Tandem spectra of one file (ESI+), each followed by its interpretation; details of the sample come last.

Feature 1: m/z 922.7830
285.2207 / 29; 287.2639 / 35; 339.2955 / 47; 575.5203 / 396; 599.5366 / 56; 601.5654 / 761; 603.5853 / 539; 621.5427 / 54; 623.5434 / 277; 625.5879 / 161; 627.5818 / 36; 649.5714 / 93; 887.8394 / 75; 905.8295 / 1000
Ion formula C59H104NO6+; adduct and structure open. Observed at 27.3 min.

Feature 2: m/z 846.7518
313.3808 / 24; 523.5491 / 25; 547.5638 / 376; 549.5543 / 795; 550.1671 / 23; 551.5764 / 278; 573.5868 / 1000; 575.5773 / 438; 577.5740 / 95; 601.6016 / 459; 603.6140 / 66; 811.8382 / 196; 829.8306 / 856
Ion formula probably C53H100NO6+. Observed at 27.4 min.

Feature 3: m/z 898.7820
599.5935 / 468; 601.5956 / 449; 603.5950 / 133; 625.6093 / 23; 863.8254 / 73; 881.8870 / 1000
Ion formula C57H104NO6+; adduct and structure open. A better scan would help confirm this. Observed at 27.4 min.

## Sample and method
MS platform: LTQ Velos ETD
Sample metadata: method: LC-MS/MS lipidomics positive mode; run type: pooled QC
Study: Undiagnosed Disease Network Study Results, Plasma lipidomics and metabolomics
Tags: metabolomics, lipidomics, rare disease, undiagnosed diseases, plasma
